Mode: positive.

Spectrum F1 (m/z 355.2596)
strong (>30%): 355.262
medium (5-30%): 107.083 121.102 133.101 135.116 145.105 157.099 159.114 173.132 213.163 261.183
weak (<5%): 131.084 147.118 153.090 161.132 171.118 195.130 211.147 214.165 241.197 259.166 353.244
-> Assigned ions: 213.163 C16H21+, 173.132 C13H17+, 153.090 C9H13O2+, 135.116 C10H15+, 133.101 C10H13+, 131.084 C10H11+. Ion formula probably C22H36NaO2+. Retention time: 4.7 min.

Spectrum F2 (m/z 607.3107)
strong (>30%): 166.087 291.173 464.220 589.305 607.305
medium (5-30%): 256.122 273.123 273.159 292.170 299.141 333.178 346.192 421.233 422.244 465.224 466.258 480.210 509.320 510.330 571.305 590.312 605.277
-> Ion formula probably C33H43N4O7+. A better scan would help confirm this. Retention time: 4.9 min.

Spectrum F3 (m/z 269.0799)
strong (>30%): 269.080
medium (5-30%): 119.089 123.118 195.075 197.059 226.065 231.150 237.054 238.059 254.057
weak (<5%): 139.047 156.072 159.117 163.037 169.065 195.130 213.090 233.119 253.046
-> Precursor loses CH4O to 237.054. Peaks explained: 237.054 C15H9O3+, 213.090 C14H13O2+, 197.059 C13H9O2+, 169.065 C12H9O+. Tentatively Formononetin, COc1ccc(-c2coc3cc(O)ccc3c2=O)cc1 or a related isomer (C16H12O4, [M+H]+). Retention time: 4.9 min.

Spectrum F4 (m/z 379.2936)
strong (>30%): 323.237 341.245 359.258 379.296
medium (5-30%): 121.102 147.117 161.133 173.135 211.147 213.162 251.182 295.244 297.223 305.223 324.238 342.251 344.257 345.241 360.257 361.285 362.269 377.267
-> Precursor loses H2O + NH3 to 344.257. Ion formula probably C22H39N2O3+. A better scan would help confirm this. Retention time: 4.9 min.

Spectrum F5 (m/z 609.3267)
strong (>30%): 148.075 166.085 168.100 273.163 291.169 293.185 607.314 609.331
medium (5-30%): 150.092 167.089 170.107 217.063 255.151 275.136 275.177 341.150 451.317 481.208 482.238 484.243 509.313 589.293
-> Fragments: 293.185 C16H25N2O3+, 291.169 C16H23N2O3+, 273.163 C21H21+, 166.085 C9H12NO2+, 150.092 C9H12NO+, 148.075 C9H10NO+. Likely formula C33H44N4O7 ([M+H]+, ion C33H45N4O7+). Retention time: 4.9 min.

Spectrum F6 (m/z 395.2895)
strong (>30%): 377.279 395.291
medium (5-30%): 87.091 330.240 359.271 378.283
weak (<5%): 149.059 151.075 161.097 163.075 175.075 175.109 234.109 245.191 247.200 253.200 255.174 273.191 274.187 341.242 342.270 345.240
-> Precursor loses H2O to 377.279. Ion formula probably C22H39N2O4+. A better scan would help confirm this. Retention time: 4.9 min.

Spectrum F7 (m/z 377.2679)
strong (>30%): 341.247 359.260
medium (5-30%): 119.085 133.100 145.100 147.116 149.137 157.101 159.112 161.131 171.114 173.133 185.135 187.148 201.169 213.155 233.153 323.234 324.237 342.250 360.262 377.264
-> Precursor loses 2 H2O to 341.247. Ion formula probably C23H37O4+. This ion alone may not settle the call. Retention time: 4.9 min.

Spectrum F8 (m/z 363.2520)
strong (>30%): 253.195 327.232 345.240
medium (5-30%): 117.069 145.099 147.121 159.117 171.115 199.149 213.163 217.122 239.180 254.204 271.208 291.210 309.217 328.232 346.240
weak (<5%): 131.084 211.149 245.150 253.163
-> Precursor loses H2O to 345.240, 2 H2O to 327.232. Assigned ions: 327.232 C22H31O2+, 253.195 C19H25+. Tentatively Bisnorcholic acid, CC(C(=O)O)C1CCC2C3C(O)CC4CC(O)CCC4(C)C3CC(O)C12C or a related isomer (C22H36O5, [M+H-H2O]+). Retention time: 4.9 min.
Chance of each structure: Bisnorcholic acid, CC(C(=O)O)C1CCC2C3C(O)CC4CC(O)CCC4(C)C3CC(O)C12C as [M+H-H2O]+ 0.38; Dinoravicholic acid, CC(C(=O)O)C1C(O)CC2C3C(O)CC4CC(O)CCC4(C)C3CCC21C as [M+H-H2O]+ 0.04; CC1C(=O)OC2CC3C4CCC5CC(O)CCC5(C)C4CC(O)C3(C)C21 as [M+H]+ 0.03; none of these 0.55

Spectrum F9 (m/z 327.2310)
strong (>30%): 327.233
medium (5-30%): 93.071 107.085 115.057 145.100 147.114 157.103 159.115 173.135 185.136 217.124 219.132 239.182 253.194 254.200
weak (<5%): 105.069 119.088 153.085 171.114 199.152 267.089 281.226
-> Precursor loses CH2O2 to 281.226. Small ions: 145.100 C11H13+, 107.085 C8H11+, 105.069 C8H9+. Retention time: 4.9 min.

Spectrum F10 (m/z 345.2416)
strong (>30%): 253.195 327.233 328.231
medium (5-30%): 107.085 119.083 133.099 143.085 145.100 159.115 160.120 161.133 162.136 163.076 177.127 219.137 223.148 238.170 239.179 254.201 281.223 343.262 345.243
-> Peaks explained: 327.233 C22H31O2+, 253.195 C19H25+, 239.179 C18H23+, 145.100 C11H13+. Likely formula C22H36O5 ([M+H-2H2O]+, ion C22H33O3+). Likely class: Steroids and steroid derivatives. Retention time: 5.0 min.
Chance of each structure for C22H36O5 [M+H-2H2O]+: Bisnorcholic acid, CC(C(=O)O)C1CCC2C3C(O)CC4CC(O)CCC4(C)C3CC(O)C12C 0.08; Dinoravicholic acid, CC(C(=O)O)C1C(O)CC2C3C(O)CC4CC(O)CCC4(C)C3CCC21C 0.07; none of these 0.85

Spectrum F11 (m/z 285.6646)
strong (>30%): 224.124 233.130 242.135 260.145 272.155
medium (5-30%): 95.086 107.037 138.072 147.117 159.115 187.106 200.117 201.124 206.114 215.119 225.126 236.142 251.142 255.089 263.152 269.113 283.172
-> No confident match or formula. Retention time: 5.0 min.

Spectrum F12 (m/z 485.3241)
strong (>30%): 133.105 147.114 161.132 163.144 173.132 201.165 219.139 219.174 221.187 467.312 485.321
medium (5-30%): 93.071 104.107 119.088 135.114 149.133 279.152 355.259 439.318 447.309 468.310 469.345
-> Precursor loses H2O to 467.312, CH2O2 to 439.318. Small ions: 173.132 C13H17+, 163.144 C7H19N2O2+, 161.132 C12H17+. Retention time: 5.0 min.

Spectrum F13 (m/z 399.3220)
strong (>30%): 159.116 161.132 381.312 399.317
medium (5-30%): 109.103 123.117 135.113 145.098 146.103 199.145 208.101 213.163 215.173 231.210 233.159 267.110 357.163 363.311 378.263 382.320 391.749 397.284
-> Precursor loses H2O to 381.312. Candidate ion formulas, none certain: C22H43N2O4+, score 0.66. If right, neutral C22H42N2O4, [M+H]+. Under C22H43N2O4+: fragment formulas: 381.312 C22H41N2O3+, 213.163 C16H21+, 161.132 C12H17+, 159.116 C12H15+, 135.113 C5H15N2O2+, 123.117 C9H15+. Retention time: 5.0 min.

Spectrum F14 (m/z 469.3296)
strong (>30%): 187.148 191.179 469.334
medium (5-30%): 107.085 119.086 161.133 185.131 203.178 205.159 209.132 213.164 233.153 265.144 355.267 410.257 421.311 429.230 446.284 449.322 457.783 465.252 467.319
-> Precursor loses HF to 449.322, C3H9N to 410.257. Small ions: 119.086 C9H11+, 107.085 C8H11+. Retention time: 5.0 min.

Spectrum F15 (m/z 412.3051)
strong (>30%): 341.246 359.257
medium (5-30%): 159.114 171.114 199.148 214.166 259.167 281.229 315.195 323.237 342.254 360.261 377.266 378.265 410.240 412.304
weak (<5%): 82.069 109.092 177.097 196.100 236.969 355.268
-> Peaks explained: 377.266 C23H37O4+, 359.257 C23H35O3+, 341.246 C23H33O2+, 323.237 C23H31O+. Likely Norcholic acid, CC(CC(=O)O)C1CCC2C3C(O)CC4CC(O)CCC4(C)C3CC(O)C12C or a close isomer (C23H38O5, [M+NH4]+). Retention time: 5.1 min.
Chance of each structure for C23H38O5 [M+NH4]+: Norcholic acid, CC(CC(=O)O)C1CCC2C3C(O)CC4CC(O)CCC4(C)C3CC(O)C12C 0.49; CC(CCC(=O)O)C1CCC2C1C(O)CC1C2C(O)CC2CC(O)CCC21C 0.06; Noravicholic acid, CC(CC(=O)O)C1C(O)CC2C3C(O)CC4CC(O)CCC4(C)C3CCC21C 0.05; none of these 0.40

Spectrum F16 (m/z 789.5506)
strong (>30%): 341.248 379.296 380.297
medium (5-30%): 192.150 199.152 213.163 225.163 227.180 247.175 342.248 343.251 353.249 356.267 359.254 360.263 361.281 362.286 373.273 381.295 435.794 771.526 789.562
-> Fragments: 373.273 C24H37O3+, 341.248 C23H33O2+, 227.180 C17H23+. Ion formula probably C46H77O10+. Much of the strong signal is not assigned to this ion. Retention time: 5.1 min.

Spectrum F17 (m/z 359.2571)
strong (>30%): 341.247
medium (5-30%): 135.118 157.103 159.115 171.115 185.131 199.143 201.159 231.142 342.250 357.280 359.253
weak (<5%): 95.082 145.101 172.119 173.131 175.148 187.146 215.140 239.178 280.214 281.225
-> Precursor loses H2O to 341.247. Composition C23H35O3+; not identified further. A better scan would help confirm this. Retention time: 5.1 min.
Chance of each structure for C23H38O5 [M+H-2H2O]+: Norcholic acid, CC(CC(=O)O)C1CCC2C3C(O)CC4CC(O)CCC4(C)C3CC(O)C12C 0.18; none of these 0.82

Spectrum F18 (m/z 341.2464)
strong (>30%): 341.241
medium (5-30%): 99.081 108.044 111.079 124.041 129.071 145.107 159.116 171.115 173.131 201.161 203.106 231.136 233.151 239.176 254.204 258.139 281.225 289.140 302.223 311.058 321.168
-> Precursor loses C2H4O2 to 281.225. Small ions: 159.116 C12H15+, 108.044 C6H6NO+. Retention time: 5.1 min.

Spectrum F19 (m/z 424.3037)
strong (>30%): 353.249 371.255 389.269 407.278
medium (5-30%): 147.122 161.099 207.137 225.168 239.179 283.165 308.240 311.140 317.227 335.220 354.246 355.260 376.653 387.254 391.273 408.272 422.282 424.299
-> Precursor loses NH3 to 407.278. Fragments: 408.272 C23H38NO5+, 407.278 C24H39O5+, 389.269 C24H37O4+, 353.249 C24H33O2+, 335.220 C20H31O4+, 207.137 C13H19O2+. Ion formula probably C24H42NO5+. Retention time: 5.2 min.

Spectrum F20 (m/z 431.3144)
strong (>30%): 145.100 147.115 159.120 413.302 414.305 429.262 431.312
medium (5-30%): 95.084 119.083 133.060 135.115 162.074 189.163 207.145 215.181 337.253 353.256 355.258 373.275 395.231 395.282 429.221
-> Assigned ions: 413.302 C27H41O3+, 337.253 C24H33O+, 189.163 C14H21+. Ion formula probably C27H43O4+. Retention time: 5.2 min.

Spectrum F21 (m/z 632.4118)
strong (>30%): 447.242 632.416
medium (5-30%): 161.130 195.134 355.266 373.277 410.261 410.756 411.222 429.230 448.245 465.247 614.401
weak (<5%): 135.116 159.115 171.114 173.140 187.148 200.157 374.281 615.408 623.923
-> Precursor loses H2O to 614.401. Small ions: 135.116 C10H15+. Retention time: 5.2 min.

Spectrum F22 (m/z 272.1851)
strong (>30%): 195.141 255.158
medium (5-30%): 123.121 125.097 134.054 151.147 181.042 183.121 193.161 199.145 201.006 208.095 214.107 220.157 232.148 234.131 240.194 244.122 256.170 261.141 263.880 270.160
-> Precursor loses NH3 to 255.158. Fragment formulas: 255.158 C14H23O4+, 214.107 C10H16NO4+, 151.147 C11H19+. Ion formula probably C14H26NO4+. Much of the strong signal is not assigned to this ion. Retention time: 5.3 min.

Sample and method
Organism: Mus musculus
Acquired on: maXis
Health: autism spectrum disorder model
Data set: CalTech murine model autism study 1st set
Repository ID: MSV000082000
